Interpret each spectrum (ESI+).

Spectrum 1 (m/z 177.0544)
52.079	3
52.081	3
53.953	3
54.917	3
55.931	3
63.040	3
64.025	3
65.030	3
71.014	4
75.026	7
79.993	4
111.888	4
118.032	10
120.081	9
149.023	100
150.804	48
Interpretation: Likely Monoethyl phthalate, CCOC(=O)c1ccccc1C(=O)O or a close isomer (C10H10O4, [M+H-H2O]+). Estimated probability 0.83. tR 681 s.
Ranked candidates for C10H10O4 [M+H-H2O]+: Monoethyl phthalate, CCOC(=O)c1ccccc1C(=O)O: 0.34 | other: 0.66
Peak formulas, by exact mass: 149.023 C8H5O3+ (C2H4 lost)

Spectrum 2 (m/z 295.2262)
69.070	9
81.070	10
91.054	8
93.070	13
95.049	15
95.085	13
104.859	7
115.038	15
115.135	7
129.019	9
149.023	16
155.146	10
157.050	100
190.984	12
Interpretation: The ion is C18H31O3+. A better scan would help confirm this. Much of the strong signal is not assigned to this ion. tR 679 s.

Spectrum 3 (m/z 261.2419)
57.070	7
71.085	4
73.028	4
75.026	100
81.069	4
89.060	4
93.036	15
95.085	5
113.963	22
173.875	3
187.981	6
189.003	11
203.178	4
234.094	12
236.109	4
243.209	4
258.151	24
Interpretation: Best ion formula, uncertain: C15H33O3+. The call may need more than this one scan. Much of the strong signal is not assigned to this ion. tR 675 s.

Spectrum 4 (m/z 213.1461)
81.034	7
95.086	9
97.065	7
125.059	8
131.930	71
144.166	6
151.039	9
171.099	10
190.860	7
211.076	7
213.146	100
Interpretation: The ion is C10H22NaO3+. Another ion of the same compound would help confirm this. tR 683 s.

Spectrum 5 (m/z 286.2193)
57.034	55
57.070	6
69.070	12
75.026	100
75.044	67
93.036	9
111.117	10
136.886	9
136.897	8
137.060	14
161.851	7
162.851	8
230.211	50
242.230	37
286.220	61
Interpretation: Neutral losses: CO2 to 242.230. By mass alone: 111.117 C8H15+, 75.044 C3H7O2+, 69.070 C5H9+, 57.070 C4H9+, 57.034 C3H5O+. tR 674 s.

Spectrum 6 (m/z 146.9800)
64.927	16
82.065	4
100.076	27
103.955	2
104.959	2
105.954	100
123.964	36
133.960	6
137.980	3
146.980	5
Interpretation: Likely inorganic or metal-containing ion. A better scan would help confirm this. Estimated probability 0.78. tR 677 s.

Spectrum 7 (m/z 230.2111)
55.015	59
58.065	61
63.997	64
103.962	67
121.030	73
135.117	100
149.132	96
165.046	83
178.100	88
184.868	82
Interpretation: Best ion formula, uncertain: C13H28NO2+. tR 681 s.

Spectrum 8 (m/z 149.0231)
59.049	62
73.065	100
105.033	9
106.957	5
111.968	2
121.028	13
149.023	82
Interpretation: The ion is C8H5O3+. A better scan would help confirm this. Much of the strong signal is not assigned to this ion. tR 680 s.

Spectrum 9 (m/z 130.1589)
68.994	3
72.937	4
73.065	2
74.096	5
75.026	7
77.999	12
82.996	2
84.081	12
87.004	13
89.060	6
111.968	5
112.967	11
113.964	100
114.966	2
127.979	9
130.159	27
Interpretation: Best ion formula, uncertain: C8H20N+. May be an in-source fragment. Much of the strong signal is not assigned to this ion. tR 683 s.

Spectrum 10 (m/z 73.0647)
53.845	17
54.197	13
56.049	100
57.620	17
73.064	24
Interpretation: The ion is C4H9O+. A better scan would help confirm this. Much of the strong signal is not assigned to this ion. tR 677 s.

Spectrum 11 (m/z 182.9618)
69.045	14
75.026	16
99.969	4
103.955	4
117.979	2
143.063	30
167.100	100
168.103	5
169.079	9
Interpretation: Likely inorganic or metal-containing ion. A better scan would help confirm this. Estimated probability 0.73. tR 684 s.

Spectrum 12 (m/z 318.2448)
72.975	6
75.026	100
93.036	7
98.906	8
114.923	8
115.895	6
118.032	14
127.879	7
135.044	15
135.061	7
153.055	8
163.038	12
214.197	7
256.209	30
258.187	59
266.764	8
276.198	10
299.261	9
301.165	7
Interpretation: Best ion formula, uncertain: C20H32NO2+. A better scan would help confirm this. Much of the strong signal is not assigned to this ion. tR 684 s.

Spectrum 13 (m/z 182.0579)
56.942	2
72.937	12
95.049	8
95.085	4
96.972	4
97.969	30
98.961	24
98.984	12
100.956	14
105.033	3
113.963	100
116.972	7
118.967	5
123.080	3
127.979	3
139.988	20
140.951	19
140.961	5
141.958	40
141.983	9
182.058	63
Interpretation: Likely inorganic or metal-containing ion. Estimated probability 0.80. tR 680 s.

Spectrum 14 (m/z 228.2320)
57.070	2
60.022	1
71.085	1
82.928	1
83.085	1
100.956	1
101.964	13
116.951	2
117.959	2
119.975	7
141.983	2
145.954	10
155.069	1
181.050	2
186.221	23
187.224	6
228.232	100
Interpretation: C14H30NO+; most likely C14H29NO as [M+H]+. No structure assigned. tR 684 s.

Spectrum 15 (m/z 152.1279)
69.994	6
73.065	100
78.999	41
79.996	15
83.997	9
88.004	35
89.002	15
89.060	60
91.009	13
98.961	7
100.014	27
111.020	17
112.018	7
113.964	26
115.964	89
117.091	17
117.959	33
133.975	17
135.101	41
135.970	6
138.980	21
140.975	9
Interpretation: Tentatively 2-(2-Ethoxyethoxy)ethanol, CCOCCOCCO (C6H14O3, [M+NH4]+). Much of the strong signal is not assigned to this ion. tR 682 s.

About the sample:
Listed for the study as a whole: Aspergillaceae sp., Meruliaceae sp.
Acquired on: Q Exactive Plus
Study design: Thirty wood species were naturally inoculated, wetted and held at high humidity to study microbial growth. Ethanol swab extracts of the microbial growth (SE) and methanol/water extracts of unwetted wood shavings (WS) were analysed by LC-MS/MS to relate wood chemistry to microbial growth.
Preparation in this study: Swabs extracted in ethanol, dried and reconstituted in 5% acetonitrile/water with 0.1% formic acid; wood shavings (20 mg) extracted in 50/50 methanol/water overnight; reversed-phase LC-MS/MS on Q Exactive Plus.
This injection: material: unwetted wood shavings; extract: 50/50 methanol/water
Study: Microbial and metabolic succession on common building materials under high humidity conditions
